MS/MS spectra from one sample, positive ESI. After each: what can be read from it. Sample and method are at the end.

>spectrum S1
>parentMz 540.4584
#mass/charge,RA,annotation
95.085,4,
133.085,3,
184.068,15,
219.173,5,C15H23O+
237.183,5,
251.210,3,
387.319,3,
405.359,6,C23H49O5+
451.391,4,
459.429,4,
469.382,4,
469.407,19,C32H53O2+ loss of H9NO3
469.429,5,
487.391,6,
487.422,18,
505.426,100,C32H57O4+ loss of H2O + NH3
522.382,5,
523.351,10,
523.400,7,
523.434,33,C32H59O5+ loss of NH3
523.472,6,
540.455,31,
//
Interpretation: Tentative composition C32H62NO5+. This spectrum alone may not be enough to confirm it. Retention 2.8 min.
Chance of each structure for C32H61NO5 [M+H]+: CC(C)CCCCCCCCCCCC(=O)OC(CCCCCCCCCC(C)C)CC(=O)NCC(=O)O (0.30); 2-(8-pentadecanoyloxypentadecanoylamino)acetic acid, CCCCCCCCCCCCCCC(=O)OC(CCCCCCC)CCCCCCC(=O)NCC(=O)O (0.12); something else (0.58)

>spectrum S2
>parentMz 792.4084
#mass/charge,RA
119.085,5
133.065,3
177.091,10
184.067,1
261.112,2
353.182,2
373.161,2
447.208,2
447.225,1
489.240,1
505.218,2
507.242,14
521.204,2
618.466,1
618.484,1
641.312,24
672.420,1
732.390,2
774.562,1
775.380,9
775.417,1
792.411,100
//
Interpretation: Losses from the precursor: NH3 to 775.380. Small ions: 119.085 C9H11+. Retention 2.9 min.

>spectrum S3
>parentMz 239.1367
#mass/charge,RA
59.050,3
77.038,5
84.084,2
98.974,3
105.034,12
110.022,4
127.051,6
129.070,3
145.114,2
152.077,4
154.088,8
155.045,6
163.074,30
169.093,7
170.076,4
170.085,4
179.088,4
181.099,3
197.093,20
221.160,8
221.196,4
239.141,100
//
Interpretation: Small ions: 155.045 C6H7N2O3+. Retention 2.9 min.

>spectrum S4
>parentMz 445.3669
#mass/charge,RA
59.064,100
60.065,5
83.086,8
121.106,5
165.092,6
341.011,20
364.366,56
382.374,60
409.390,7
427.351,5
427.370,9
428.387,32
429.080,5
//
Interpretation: Tentative composition C29H49O3+. This spectrum alone may not be enough to confirm it. Retention 3.0 min.

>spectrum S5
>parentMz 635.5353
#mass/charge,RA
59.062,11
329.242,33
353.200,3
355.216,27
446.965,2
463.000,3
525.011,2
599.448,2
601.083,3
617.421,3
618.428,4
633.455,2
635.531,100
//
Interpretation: Tentative composition C38H71N2O5+. This ion alone may not settle the call. Retention 3.2 min.

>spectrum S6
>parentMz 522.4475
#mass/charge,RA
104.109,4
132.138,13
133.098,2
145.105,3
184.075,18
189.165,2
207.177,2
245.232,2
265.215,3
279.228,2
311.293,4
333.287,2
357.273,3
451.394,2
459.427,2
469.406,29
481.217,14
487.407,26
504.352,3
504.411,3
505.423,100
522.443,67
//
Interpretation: Tentative formulas, best first: C27H60N3O6+ (score 0.11, explains 47%). Losses from the precursor: NH3 to 505.423. Small ions: 132.138 C7H18NO+. Retention 3.3 min.

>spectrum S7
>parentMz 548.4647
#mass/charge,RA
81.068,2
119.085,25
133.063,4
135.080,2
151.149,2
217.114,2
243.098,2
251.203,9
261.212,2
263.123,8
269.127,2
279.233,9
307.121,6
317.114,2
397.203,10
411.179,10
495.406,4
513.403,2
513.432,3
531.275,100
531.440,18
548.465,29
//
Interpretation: Losses from the precursor: NH3 to 531.440. Small ions: 119.085 C9H11+. Retention 3.5 min.

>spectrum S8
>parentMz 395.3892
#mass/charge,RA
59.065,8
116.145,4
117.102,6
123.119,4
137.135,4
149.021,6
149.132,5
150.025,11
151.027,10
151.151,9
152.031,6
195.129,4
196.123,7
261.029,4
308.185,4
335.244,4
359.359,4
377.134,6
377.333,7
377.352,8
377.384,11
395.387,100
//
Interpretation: Small ions: 117.102 C5H13N2O+. Retention 3.8 min.

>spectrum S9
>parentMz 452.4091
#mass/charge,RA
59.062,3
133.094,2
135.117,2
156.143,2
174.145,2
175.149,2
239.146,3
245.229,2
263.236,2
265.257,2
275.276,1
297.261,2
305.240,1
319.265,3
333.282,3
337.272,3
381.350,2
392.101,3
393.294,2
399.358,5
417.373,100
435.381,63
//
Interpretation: Tentative formulas, best first: C28H54NO3+ (score 0.95, explains 49%). Under C28H54NO3+: peaks explained: 435.381 C28H51O3+, 417.373 C28H49O2+. Losses from the precursor: H2O + NH3 to 417.373. Retention 4.0 min.

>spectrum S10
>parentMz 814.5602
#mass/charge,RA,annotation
184.072,11,C5H15NO4P+
674.449,1,
796.547,14,C44H79NO9P+ loss of H2O
814.559,100,precursor
//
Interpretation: C44H81NO10P+; most likely C44H80NO10P as [M+H]+. No structure assigned. Likely class: Glycerophospholipids. Retention 4.2 min.

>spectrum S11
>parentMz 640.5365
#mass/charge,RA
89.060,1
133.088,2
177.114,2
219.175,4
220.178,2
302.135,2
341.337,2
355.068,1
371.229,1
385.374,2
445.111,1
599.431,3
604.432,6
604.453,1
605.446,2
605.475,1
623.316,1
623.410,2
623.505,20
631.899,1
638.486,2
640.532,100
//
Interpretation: Tentative composition C34H74NO9+. This spectrum alone may not be enough to confirm it. Retention 4.3 min.

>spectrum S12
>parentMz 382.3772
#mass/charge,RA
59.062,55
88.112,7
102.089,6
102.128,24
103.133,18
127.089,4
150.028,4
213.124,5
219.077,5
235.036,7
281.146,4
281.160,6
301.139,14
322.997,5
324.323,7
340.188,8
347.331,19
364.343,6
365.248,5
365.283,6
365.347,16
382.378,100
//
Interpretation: Small ions: 102.128 C6H16N+, 88.112 C5H14N+. Retention 4.5 min.

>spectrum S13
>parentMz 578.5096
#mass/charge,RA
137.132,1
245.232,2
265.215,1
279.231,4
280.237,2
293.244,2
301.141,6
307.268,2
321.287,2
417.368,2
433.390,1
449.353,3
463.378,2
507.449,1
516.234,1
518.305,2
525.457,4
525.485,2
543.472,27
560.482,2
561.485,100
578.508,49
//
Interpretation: Tentative formulas, best first: C31H68N3O6+ (score 0.16, explains 66%). Losses from the precursor: NH3 to 561.485, H2O + NH3 to 543.472. Retention 4.5 min.

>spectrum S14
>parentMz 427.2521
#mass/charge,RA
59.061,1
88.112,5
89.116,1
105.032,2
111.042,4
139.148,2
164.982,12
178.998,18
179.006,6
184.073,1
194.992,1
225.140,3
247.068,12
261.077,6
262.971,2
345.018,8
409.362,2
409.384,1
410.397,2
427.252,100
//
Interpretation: Small ions: 139.148 C10H19+, 88.112 C5H14N+. Retention 4.6 min.

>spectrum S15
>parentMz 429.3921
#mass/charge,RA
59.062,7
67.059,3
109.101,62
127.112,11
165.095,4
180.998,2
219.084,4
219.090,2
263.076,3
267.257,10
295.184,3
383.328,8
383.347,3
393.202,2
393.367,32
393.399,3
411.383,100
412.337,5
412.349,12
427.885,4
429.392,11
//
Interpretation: Losses from the precursor: H2O to 411.383. Small ions: 109.101 C8H13+. Retention 4.6 min.

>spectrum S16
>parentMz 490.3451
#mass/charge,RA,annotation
100.113,5,
249.065,5,
305.130,15,C17H22O3P+
361.192,46,C21H30O3P+
417.149,1,
417.255,37,C25H38O3P+ loss of C4H11N
418.159,2,
473.317,100,C29H46O3P+ loss of NH3
490.346,14,precursor
//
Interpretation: Tentative composition C29H49NO3P+. Retention 4.6 min.
Chance of each structure for C29H45O3P [M+NH4]+: bis(2,4-ditert-butylphenyl) methyl phosphite, COP(Oc1ccc(C(C)(C)C)cc1C(C)(C)C)Oc1ccc(C(C)(C)C)cc1C(C)(C)C (0.30); CC(C)(C)c1ccc(OP(C)(=O)Oc2ccc(C(C)(C)C)cc2C(C)(C)C)c(C(C)(C)C)c1 (0.11); something else (0.59)

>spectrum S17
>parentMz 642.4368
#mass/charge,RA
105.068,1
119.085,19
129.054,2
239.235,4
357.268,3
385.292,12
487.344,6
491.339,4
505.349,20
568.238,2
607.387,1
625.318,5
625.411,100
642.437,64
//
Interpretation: Losses from the precursor: NH3 to 625.411. Small ions: 119.085 C9H11+. Retention 4.6 min.

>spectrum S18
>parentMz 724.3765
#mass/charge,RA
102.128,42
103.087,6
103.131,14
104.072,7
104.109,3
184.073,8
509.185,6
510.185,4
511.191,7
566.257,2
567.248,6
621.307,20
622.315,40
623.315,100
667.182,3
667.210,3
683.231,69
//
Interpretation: Small ions: 103.087 C4H11N2O+, 102.128 C6H16N+. Retention 4.8 min.

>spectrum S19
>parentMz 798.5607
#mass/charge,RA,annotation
184.074,25,C5H15NO4P+
780.554,100,C44H79NO8P+ loss of H2O
798.565,87,precursor
//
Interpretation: C44H81NO9P+; most likely C44H80NO9P as [M+H]+. No structure assigned. Likely class: Glycerophospholipids. Retention 4.8 min.

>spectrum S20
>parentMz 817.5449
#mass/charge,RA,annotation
163.111,5,
179.106,1,
184.073,2,
219.175,8,C15H23O+
364.179,1,
470.224,3,
503.284,3,C26H39N4O6+
526.289,2,C29H40N3O6+
576.272,12,C32H38N3O7+
632.336,21,C36H46N3O7+
638.466,1,
670.387,2,
688.391,47,
697.525,7,C41H69N4O5+
713.487,4,
744.456,13,C44H62N3O7+ loss of C4H11N
757.536,5,
759.566,3,
799.561,1,
800.508,2,
800.533,2,
817.551,100,precursor
//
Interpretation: Tentative composition C48H73N4O7+. A better scan would help confirm this. Retention 5.1 min.

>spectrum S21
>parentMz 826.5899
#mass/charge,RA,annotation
184.072,18,C5H15NO4P+
391.285,2,
549.485,5,C35H65O4+
638.438,1,
643.508,2,
697.523,2,
698.528,1,
767.509,2,
767.535,1,
808.581,100,C46H83NO8P+ loss of H2O
826.593,80,precursor
//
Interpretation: C46H85NO9P+; most likely C46H84NO9P as [M+H]+. No structure assigned. Retention 5.1 min.

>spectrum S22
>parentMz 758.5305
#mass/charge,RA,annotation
184.072,82,C5H15NO4P+
515.448,4,C34H59O3+
639.455,20,C40H64O4P+
697.521,11,C40H74O7P+ loss of CH3NO2
698.525,100,C40H75O7P+•
700.539,8,
756.146,6,
//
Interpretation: Tentative composition C41H77NO9P+. Retention 5.2 min.

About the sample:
Run type: pooled QC
Method: QTOF positive mode
Project: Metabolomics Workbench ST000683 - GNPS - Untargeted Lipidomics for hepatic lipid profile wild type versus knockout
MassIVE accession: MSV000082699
